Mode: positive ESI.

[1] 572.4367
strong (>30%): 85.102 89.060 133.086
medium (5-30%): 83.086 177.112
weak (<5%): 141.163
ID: Tentatively CCCCCCCCCCOCCOCCOCCOCCOCCOCCOCCOCCOCCO or a related isomer (C28H58O10, [M+NH4]+). Class: Organooxygen compounds. RT 20.2 min.
Structure candidates for C28H58O10 [M+NH4]+, most likely first: 32% CCCCCCCCCCOCCOCCOCCOCCOCCOCCOCCOCCOCCO | 4% CC(C)CCCCCCCOCCOCCOCCOCCOCCOCCOCCOCCOCCO | 64% none of these

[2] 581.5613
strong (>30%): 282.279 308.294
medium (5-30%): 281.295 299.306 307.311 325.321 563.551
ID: C36H73N2O3+; most likely C36H72N2O3 as [M+H]+. No structure assigned. RT 20.2 min.

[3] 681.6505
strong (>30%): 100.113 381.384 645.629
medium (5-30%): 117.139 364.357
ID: Ion formula C42H85N2O4+; adduct and structure open. RT 20.2 min.

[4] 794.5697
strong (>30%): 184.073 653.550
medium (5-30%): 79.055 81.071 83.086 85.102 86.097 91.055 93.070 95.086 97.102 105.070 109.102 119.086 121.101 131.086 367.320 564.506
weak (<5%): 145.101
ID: Ion formula C45H81NO8P+; adduct and structure open. Class: Glycerophospholipids. RT 20.3 min.

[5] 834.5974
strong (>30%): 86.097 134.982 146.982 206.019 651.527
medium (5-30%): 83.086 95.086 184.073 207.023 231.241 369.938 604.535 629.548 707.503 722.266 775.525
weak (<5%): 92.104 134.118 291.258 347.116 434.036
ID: Tentatively the lipid PC 38:3 (C46H86NO8P, [M+Na]+). RT 20.3 min.

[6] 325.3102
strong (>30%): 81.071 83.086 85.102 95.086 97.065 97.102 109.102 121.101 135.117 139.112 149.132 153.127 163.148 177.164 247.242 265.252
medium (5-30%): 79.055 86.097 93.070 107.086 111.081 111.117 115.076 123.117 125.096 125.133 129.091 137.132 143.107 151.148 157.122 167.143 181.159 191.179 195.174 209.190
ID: Ion formula C21H41O2+; adduct and structure open. Class: Fatty Acyls. RT 20.3 min.

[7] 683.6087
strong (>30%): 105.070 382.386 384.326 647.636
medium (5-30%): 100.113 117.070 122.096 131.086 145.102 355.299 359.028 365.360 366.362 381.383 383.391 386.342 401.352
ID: Losses from the precursor: HCl to 647.636. Small ions: 117.070 C9H9+, 105.070 C8H9+, 100.113 C6H14N+. RT 20.3 min.

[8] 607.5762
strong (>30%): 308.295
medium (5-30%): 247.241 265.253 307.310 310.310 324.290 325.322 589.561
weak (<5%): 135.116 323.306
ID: C38H75N2O3+; most likely C38H74N2O3 as [M+H]+. No structure assigned. RT 20.3 min.

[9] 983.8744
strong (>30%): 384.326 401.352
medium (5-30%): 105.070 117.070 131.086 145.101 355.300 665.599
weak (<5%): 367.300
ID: Small ions: 131.086 C10H11+, 117.070 C9H9+, 105.070 C8H9+. RT 20.3 min.

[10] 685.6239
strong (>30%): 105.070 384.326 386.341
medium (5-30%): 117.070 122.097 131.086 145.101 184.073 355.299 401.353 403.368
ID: Ion formula probably C44H81N2O3+. RT 20.3 min.

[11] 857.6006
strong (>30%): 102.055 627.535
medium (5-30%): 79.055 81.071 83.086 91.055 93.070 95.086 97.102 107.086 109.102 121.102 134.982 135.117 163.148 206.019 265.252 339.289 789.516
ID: Small ions: 102.055 C4H8NO2+, 95.086 C7H11+, 81.071 C6H9+. RT 20.3 min.

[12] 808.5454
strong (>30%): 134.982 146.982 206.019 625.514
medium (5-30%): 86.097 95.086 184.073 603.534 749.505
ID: Ion formula probably C43H80NNaO9P+. Another ion of the same compound would help confirm this. RT 20.3 min.

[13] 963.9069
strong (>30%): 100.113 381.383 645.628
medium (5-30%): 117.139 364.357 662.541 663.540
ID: Small ions: 117.139 C6H17N2+, 100.113 C6H14N+. RT 20.3 min.

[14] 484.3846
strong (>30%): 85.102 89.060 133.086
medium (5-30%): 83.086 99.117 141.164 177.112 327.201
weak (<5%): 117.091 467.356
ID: Tentatively CCCCCCCCCCOCCOCCOCCOCCOCCOCCOCCO or a related isomer (C24H50O8, [M+NH4]+). Class: Organooxygen compounds. RT 20.4 min.
Structure candidates for C24H50O8 [M+NH4]+, most likely first: 54% CCCCCCCCCCOCCOCCOCCOCCOCCOCCOCCO | 46% none of these

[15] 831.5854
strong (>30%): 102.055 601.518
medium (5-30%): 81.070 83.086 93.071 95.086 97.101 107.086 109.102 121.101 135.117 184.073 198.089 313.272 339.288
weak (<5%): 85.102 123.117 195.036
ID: Tentatively the lipid PS 38:3 (C44H80NO10P, [M+NH4]+). RT 20.4 min.

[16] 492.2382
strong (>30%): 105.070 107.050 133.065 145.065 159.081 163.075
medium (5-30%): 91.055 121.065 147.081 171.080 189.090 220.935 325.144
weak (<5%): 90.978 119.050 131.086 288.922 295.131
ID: C29H34NO6+; most likely C29H30O6 as [M+NH4]+. No structure assigned. Class: Benzene and substituted derivatives. RT 20.4 min.
Structure candidates for C29H30O6 [M+NH4]+, most likely first: 9% c1ccc(OCC2CO2)c(Cc2cccc(Cc3ccccc3OCC3CO3)c2OCC2CO2)c1 | 6% CC(c1ccc(OCC2CO2)cc1)(c1ccc(OCC2CO2)cc1)c1ccc(OCC2CO2)cc1 | 4% c1cc(OCC2CO2)ccc1Cc1ccc(Cc2ccc(OCC3CO3)cc2)c(OCC2CO2)c1 | 81% none of these

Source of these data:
Organism: Homo sapiens
MS platform: Exactive (Thermo Scientific)
This injection: strain: HepG2; extract: chloroform/methanol; treatment: untreated control; material: hepatoma cells
Study: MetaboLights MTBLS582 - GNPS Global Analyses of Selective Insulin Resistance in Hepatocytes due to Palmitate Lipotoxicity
